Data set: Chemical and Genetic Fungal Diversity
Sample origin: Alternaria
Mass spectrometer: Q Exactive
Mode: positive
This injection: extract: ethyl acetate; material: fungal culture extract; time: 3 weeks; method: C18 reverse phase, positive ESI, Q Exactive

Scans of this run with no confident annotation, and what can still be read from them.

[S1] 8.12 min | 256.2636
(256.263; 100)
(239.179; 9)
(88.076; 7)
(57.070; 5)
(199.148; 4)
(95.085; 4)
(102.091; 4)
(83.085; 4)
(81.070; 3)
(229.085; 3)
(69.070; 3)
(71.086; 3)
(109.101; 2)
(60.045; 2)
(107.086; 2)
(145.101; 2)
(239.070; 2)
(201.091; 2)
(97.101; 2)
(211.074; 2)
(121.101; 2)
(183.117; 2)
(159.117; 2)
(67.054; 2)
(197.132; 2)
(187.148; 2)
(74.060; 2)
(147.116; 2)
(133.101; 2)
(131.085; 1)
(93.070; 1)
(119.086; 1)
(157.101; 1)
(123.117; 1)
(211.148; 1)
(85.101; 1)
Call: Ion formula probably C16H34NO+.
Assigned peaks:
- 57.070: C4H9+
- 60.045: C2H6NO+
- 67.054: C5H7+
- 69.070: C5H9+
- 71.086: C5H11+
- 74.060: C3H8NO+
- 81.070: C6H9+
- 83.085: C6H11+
- 85.101: C6H13+
- 88.076: C4H10NO+
- 93.070: C7H9+
- 95.085: C7H11+
- 97.101: C7H13+
- 102.091: C5H12NO+
- 107.086: C8H11+
- 109.101: C8H13+
- 123.117: C9H15+
- 256.263: C16H34NO+ precursor
Structure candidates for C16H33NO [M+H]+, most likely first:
- Palmitamide, CCCCCCCCCCCCCCCC(N)=O 0.26
- other 0.74

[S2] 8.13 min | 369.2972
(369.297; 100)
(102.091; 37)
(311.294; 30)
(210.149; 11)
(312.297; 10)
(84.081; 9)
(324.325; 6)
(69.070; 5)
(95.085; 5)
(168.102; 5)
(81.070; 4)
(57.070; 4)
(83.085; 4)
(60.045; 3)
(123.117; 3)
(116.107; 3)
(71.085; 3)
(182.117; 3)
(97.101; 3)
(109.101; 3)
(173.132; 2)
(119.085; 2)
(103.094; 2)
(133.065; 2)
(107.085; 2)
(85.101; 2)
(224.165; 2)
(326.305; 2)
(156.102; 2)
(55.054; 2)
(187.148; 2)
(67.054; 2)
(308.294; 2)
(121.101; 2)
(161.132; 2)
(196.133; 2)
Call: By mass alone: 123.117 C9H15+, 119.085 C9H11+, 116.107 C6H14NO+, 109.101 C8H13+, 107.085 C8H11+, 102.091 C5H12NO+, 97.101 C7H13+, 95.085 C7H11+, 85.101 C6H13+, 84.081 C5H10N+, 83.085 C6H11+, 81.070 C6H9+, 71.085 C5H11+, 69.070 C5H9+, 60.045 C2H6NO+, 57.070 C4H9+.

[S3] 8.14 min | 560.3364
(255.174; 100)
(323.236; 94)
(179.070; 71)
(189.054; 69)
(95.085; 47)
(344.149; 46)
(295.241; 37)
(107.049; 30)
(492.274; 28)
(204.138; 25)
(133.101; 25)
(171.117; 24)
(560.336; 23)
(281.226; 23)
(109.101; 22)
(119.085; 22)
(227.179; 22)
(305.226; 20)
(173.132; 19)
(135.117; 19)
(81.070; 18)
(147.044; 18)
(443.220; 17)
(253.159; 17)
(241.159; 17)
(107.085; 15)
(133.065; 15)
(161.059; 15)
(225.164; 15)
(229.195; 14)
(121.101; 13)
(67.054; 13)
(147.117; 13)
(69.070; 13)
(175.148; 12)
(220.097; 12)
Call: Ion formula probably C35H46NO5+. This scan alone may not settle the call.
Assigned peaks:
- 67.054: C5H7+
- 69.070: C5H9+
- 81.070: C6H9+
- 95.085: C7H11+
- 107.049: C7H7O+
- 107.085: C8H11+
- 109.101: C8H13+
- 119.085: C9H11+
- 133.065: C9H9O+
- 133.101: C10H13+
- 135.117: C10H15+
- 147.044: C9H7O2+
- 147.117: C11H15+
- 161.059: C10H9O2+
- 171.117: C13H15+
- 173.132: C13H17+
- 175.148: C13H19+
- 179.070: C10H11O3+
- 189.054: C11H9O3+
- 204.138: C13H18NO+
- 220.097: C12H14NO3+
- 225.164: C17H21+
- 227.179: C17H23+
- 229.195: C17H25+
- 241.159: C17H21O+
- 253.159: C18H21O+
- 255.174: C18H23O+
- 281.226: C21H29+
- 295.241: C22H31+
- 305.226: C23H29+
- 323.236: C23H31O+
- 344.149: C19H22NO5+
- 443.220: C29H31O4+
- 492.274: C30H38NO5+ loss of C5H8
- 560.336: C35H46NO5+ precursor

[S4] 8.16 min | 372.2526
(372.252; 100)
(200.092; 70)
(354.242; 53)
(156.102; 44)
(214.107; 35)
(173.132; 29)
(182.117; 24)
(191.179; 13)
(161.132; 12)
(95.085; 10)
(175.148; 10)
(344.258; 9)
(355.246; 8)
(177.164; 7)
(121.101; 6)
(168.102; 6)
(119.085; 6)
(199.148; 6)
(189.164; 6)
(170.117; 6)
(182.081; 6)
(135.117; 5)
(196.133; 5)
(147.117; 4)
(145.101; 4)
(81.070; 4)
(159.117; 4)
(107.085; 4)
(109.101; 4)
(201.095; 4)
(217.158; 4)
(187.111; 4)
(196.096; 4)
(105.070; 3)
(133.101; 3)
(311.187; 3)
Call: Likely formula C23H33NO3 ([M+H]+, ion C23H34NO3+). This scan alone may not settle the call.
Assigned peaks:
- 81.070: C6H9+
- 95.085: C7H11+
- 105.070: C8H9+
- 107.085: C8H11+
- 109.101: C8H13+
- 119.085: C9H11+
- 133.101: C10H13+
- 135.117: C10H15+
- 145.101: C11H13+
- 147.117: C11H15+
- 156.102: C8H14NO2+
- 159.117: C12H15+
- 161.132: C12H17+
- 168.102: C9H14NO2+
- 170.117: C9H16NO2+
- 173.132: C13H17+
- 175.148: C13H19+
- 177.164: C13H21+
- 182.081: C9H12NO3+
- 182.117: C10H16NO2+
- 187.111: C13H15O+
- 189.164: C14H21+
- 191.179: C14H23+
- 196.096: C10H14NO3+
- 196.133: C11H18NO2+
- 199.148: C15H19+
- 217.158: C15H21O+
- 344.258: C22H34NO2+ loss of CO
- 354.242: C23H32NO2+ loss of H2O
- 372.252: C23H34NO3+ precursor

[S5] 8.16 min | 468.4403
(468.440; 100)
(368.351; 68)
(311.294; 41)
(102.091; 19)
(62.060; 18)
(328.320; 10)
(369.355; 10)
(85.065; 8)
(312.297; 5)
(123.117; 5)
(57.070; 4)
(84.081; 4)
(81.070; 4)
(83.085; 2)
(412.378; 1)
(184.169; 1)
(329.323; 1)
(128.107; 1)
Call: [M+H]+ of C29H57NO3; probably CCCCCCCCCCCCCCCCCC(=O)OCCN1C(C)(C)CC(O)CC1(C)C or a near isomer.
Assigned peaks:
- 57.070: C4H9+
- 62.060: C2H8NO+
- 81.070: C6H9+
- 84.081: C5H10N+
- 85.065: C5H9O+
- 102.091: C5H12NO+
- 123.117: C9H15+
- 311.294: C20H39O2+
- 328.320: C20H42NO2+
- 368.351: C23H46NO2+
- 468.440: C29H58NO3+ precursor
Structure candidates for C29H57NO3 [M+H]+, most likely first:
- CCCCCCCCCCCCCCCCCC(=O)OCCN1C(C)(C)CC(O)CC1(C)C 0.71
- other 0.29

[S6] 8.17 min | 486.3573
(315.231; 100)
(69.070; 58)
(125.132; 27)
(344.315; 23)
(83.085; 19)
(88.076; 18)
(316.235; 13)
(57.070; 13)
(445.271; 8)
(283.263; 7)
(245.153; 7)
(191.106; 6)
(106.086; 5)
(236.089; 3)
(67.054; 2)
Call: Ion formula probably C30H48NO4+.
Assigned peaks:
- 57.070: C4H9+
- 69.070: C5H9+
- 83.085: C6H11+
- 125.132: C9H17+
- 191.106: C12H15O2+
- 245.153: C16H21O2+
- 283.263: C18H35O2+
- 315.231: C21H31O2+
- 344.315: C20H42NO3+

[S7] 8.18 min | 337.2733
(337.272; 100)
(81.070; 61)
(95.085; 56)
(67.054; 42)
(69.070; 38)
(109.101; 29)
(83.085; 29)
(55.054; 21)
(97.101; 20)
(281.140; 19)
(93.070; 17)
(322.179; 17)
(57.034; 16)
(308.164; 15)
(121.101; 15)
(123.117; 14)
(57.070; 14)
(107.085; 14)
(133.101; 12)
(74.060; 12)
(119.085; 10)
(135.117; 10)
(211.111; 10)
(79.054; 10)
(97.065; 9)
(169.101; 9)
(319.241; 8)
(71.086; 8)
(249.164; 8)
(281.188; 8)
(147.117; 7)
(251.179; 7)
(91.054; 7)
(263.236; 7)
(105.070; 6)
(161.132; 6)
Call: Tentatively the lipid MG 18:2 (C21H38O4, [M+H-H2O]+).
Assigned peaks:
- 55.054: C4H7+
- 57.034: C3H5O+
- 57.070: C4H9+
- 67.054: C5H7+
- 69.070: C5H9+
- 71.086: C5H11+
- 79.054: C6H7+
- 81.070: C6H9+
- 83.085: C6H11+
- 91.054: C7H7+
- 93.070: C7H9+
- 95.085: C7H11+
- 97.065: C6H9O+
- 97.101: C7H13+
- 105.070: C8H9+
- 107.085: C8H11+
- 109.101: C8H13+
- 119.085: C9H11+
- 123.117: C9H15+
- 133.101: C10H13+
- 135.117: C10H15+
- 147.117: C11H15+
- 161.132: C12H17+
- 169.101: C13H13+
- 263.236: C18H31O+ loss of C3H6O2
- 337.272: C21H37O3+ precursor

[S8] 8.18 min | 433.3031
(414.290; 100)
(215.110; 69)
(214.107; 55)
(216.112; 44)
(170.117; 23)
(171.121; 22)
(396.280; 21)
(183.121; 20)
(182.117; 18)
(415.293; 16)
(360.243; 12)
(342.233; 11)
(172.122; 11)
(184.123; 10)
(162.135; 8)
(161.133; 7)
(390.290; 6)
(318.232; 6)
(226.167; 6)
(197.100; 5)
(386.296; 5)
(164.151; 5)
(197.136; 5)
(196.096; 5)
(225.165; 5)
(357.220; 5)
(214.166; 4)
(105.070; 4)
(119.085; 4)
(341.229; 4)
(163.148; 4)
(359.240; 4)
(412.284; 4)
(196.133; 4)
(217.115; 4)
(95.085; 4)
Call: By mass alone: 170.117 C9H16NO2+, 161.133 C12H17+.

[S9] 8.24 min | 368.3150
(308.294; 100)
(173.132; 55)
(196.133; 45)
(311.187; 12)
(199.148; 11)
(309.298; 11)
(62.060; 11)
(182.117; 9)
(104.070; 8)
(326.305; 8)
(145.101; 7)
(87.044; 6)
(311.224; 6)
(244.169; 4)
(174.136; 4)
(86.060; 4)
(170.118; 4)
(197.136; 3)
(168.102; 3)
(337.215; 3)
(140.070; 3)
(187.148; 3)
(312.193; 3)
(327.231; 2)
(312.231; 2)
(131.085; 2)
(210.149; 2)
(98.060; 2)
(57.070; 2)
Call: Likely formula C22H41NO3 ([M+H]+, ion C22H42NO3+).
Assigned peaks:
- 62.060: C2H8NO+
- 87.044: C4H7O2+
- 104.070: C4H10NO2+
- 145.101: C11H13+
- 173.132: C13H17+
- 182.117: C10H16NO2+
- 196.133: C11H18NO2+
- 199.148: C15H19+
- 308.294: C20H38NO+ loss of C2H4O2
- 326.305: C20H40NO2+ loss of C2H2O
Structure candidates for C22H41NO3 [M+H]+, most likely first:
- 2-[[(Z)-octadec-9-enoyl]amino]ethyl acetate, CCCCCCCCC=CCCCCCCCC(=O)NCCOC(C)=O 0.43
- other 0.57

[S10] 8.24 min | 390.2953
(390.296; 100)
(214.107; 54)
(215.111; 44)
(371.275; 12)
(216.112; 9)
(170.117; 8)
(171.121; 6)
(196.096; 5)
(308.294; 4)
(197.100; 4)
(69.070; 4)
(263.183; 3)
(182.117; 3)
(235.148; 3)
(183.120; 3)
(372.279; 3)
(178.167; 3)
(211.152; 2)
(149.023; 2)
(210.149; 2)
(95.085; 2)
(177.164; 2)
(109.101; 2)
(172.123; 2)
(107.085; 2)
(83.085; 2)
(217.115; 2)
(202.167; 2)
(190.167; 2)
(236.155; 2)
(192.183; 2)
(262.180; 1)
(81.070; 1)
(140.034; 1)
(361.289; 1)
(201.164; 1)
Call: By mass alone: 170.117 C9H16NO2+, 69.070 C5H9+.

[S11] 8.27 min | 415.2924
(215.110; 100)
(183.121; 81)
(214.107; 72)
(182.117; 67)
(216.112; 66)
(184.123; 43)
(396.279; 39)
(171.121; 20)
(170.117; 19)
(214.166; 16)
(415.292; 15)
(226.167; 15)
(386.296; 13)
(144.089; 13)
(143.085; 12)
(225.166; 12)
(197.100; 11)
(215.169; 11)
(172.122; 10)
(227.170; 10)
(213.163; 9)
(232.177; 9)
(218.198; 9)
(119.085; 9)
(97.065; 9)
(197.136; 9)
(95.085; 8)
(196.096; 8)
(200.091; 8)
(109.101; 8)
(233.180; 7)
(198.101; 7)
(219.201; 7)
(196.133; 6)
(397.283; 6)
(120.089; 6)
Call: By mass alone: 170.117 C9H16NO2+, 143.085 C11H11+, 119.085 C9H11+, 109.101 C8H13+, 97.065 C6H9O+, 95.085 C7H11+.

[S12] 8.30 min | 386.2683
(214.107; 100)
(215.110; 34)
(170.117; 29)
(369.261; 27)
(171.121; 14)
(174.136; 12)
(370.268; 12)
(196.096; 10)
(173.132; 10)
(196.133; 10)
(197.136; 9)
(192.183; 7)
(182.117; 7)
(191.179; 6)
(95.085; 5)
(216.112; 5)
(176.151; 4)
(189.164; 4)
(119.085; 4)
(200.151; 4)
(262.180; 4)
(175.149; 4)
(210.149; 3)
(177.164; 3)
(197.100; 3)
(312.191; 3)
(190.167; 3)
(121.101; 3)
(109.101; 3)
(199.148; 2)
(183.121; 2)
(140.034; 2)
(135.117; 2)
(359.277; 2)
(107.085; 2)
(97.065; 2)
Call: The ion is C24H36NO3+. This scan alone may not settle the call. Much of the strong signal is not assigned to this ion.

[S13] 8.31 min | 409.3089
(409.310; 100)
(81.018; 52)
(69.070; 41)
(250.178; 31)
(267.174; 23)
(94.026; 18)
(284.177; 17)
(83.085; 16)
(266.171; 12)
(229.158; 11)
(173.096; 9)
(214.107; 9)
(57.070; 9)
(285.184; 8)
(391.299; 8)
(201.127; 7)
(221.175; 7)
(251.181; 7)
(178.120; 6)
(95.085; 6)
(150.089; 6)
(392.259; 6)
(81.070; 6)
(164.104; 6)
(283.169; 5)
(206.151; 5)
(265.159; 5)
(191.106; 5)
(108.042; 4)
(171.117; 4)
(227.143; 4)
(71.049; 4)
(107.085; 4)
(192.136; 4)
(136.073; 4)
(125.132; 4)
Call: The ion is C28H41O2+. This scan alone may not settle the call.
Assigned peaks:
- 57.070: C4H9+
- 69.070: C5H9+
- 71.049: C4H7O+
- 81.070: C6H9+
- 83.085: C6H11+
- 95.085: C7H11+
- 107.085: C8H11+
- 125.132: C9H17+
- 171.117: C13H15+
- 173.096: C12H13O+
- 191.106: C12H15O2+
- 201.127: C14H17O+
- 227.143: C16H19O+
- 229.158: C16H21O+
- 265.159: C19H21O+
- 267.174: C19H23O+
- 283.169: C19H23O2+
- 284.177: C19H24O2+•
- 285.184: C19H25O2+
- 391.299: C28H39O+ loss of H2O
- 409.310: C28H41O2+ precursor

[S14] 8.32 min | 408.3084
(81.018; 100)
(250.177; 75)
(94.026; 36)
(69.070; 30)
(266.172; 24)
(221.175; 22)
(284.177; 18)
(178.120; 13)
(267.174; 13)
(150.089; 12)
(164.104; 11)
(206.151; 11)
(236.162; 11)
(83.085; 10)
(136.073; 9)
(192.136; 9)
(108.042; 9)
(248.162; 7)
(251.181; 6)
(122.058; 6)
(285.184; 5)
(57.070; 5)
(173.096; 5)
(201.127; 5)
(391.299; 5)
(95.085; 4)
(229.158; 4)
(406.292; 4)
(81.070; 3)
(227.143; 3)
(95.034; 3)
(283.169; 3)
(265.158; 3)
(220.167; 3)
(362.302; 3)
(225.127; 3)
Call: By mass alone: 83.085 C6H11+, 69.070 C5H9+, 57.070 C4H9+.

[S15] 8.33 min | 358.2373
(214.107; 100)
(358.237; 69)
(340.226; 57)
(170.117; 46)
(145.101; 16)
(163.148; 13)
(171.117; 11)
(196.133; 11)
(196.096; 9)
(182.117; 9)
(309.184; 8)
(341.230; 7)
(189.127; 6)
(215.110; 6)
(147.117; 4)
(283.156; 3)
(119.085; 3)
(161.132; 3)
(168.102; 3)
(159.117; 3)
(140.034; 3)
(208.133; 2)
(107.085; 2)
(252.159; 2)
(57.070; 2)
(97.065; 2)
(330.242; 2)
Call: Losses from the precursor: H2O to 340.226. By mass alone: 171.117 C13H15+, 170.117 C9H16NO2+, 163.148 C12H19+, 145.101 C11H13+.

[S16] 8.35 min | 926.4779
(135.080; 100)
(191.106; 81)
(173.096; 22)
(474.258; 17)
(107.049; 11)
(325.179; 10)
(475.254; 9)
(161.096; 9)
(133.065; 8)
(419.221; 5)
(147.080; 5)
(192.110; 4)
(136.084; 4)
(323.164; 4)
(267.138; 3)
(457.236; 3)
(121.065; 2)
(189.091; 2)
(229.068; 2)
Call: [M+NH4]+ of C57H64O10; best candidate, uncertain: CC(C)(c1ccc(OCC(O)COc2ccc(C(C)(C)c3ccc(OCC4CO4)cc3)cc2)cc1)c1ccc(OCC(O)COc2ccc(C(C)(C)c3ccc(OCC4CO4)cc3)cc2)cc1. Class: Benzene and substituted derivatives.
Assigned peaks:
- 107.049: C7H7O+
- 133.065: C9H9O+
- 135.080: C9H11O+
- 147.080: C10H11O+
- 161.096: C11H13O+
- 173.096: C12H13O+
- 191.106: C12H15O2+
- 325.179: C21H25O3+
- 419.221: C27H31O4+
- 475.254: C23H39O10+
Structure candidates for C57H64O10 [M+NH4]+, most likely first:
- CC(C)(c1ccc(OCC(O)COc2ccc(C(C)(C)c3ccc(OCC4CO4)cc3)cc2)cc1)c1ccc(OCC(O)COc2ccc(C(C)(C)c3ccc(OCC4CO4)cc3)cc2)cc1 0.65
- other 0.35
